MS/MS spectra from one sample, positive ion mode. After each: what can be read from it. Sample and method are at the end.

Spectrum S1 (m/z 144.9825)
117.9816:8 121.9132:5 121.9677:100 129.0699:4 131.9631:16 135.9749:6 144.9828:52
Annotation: Likely inorganic or metal-containing ion. Confidence 0.80. Retention 12.9 min.

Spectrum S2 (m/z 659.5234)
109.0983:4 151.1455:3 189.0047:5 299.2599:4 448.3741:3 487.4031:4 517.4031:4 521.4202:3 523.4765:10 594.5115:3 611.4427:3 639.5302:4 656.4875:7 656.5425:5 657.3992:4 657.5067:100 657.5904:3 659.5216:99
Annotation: Ranked ion formulas (unconfirmed): C36H71N2O8+, score 0.14. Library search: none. Retention 12.9 min.

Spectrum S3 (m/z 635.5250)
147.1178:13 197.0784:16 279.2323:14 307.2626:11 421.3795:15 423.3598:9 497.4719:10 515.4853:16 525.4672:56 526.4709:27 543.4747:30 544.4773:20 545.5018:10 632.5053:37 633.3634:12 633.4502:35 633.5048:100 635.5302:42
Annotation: Tentative composition C39H71O6+. A better scan would help confirm this. Retention 12.8 min.

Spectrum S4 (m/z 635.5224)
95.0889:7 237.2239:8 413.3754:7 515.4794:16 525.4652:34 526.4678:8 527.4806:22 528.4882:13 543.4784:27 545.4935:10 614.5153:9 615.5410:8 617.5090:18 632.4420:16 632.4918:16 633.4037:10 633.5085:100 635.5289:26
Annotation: Tentative composition C39H71O6+. A better scan would help confirm this. Retention 12.9 min.

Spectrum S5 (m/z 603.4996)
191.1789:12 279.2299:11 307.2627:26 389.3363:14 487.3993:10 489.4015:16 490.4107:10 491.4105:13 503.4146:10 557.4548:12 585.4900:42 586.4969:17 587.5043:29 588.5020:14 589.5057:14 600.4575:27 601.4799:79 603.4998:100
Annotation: Tentative composition C38H67O5+. Retention 12.8 min.

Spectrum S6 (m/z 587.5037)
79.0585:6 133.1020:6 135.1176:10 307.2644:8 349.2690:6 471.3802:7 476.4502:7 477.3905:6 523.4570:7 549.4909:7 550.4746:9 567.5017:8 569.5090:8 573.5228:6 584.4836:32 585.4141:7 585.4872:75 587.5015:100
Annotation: Precursor loses HF to 567.5017. Low-mass fragments fit 135.1176 C10H15+, 133.1020 C10H13+. Formula: undetermined. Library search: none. Retention 12.8 min.

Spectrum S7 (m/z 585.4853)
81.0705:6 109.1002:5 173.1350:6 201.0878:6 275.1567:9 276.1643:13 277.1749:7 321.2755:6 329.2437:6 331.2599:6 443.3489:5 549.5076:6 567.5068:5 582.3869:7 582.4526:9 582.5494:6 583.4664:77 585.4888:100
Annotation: Tentative composition C38H65O4+. A better scan would help confirm this. Retention 12.9 min.

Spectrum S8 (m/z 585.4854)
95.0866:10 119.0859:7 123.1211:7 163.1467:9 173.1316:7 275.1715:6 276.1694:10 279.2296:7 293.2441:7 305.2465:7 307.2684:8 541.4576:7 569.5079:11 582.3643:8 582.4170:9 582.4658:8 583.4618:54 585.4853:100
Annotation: Low-mass fragments fit 119.0859 C9H11+, 95.0866 C7H11+. Formula: undetermined. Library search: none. Retention 12.9 min.

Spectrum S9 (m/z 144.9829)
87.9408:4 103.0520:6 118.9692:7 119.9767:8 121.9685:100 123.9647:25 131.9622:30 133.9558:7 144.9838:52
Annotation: Likely inorganic or metal-containing ion. Confidence 0.80. Retention 12.9 min.

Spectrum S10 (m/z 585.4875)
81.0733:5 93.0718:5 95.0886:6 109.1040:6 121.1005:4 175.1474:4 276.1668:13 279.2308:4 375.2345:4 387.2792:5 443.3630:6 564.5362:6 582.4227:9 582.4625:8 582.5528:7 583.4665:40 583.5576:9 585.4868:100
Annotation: Formula: undetermined. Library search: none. Retention 12.8 min.

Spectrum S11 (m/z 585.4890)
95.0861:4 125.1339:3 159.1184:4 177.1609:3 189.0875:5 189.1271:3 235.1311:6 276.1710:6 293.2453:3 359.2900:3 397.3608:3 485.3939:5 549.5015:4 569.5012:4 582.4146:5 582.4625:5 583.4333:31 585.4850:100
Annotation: Low-mass fragments fit 159.1184 C12H15+, 125.1339 C9H17+, 95.0861 C7H11+. Formula: undetermined. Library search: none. Retention 13.0 min.

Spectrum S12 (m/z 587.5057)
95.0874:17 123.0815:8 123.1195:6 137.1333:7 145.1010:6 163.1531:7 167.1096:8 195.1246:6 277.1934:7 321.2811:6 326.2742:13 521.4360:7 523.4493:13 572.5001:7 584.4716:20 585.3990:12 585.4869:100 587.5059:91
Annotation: Tentative composition C38H67O4+. A better scan would help confirm this. Retention 12.8 min.

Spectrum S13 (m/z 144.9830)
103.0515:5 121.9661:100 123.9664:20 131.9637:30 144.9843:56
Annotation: Tentative composition C5H2N2NaS+. A better scan would help confirm this. Some main peaks are unassigned, so the spectrum may be mixed. Retention 12.8 min.

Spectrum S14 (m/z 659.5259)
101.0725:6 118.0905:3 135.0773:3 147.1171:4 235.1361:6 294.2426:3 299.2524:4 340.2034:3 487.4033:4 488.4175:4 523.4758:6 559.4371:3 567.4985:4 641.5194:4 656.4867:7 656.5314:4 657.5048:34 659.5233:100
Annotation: Tentative composition C39H72NaO6+. This ion alone may not settle the call. Retention 13.0 min.

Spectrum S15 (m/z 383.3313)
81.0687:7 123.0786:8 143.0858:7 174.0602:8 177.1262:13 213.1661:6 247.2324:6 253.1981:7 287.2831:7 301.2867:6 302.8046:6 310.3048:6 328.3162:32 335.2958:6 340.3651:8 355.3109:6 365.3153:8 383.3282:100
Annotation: Low-mass fragments fit 143.0858 C11H11+. Formula: undetermined. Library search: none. Retention 12.8 min.

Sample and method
Source: Mus musculus
Mass spectrometer: maXis
Health: Colon, NASH, obese, CD8KO
Material: feces
Extract: ethanol-water (9:1)
Method: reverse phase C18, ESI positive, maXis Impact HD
Strain: C57Bl/6
Antibiotics: none
Time: 11 months
Genotype: Cd8a knockout
Treatment: high-fat diet
Data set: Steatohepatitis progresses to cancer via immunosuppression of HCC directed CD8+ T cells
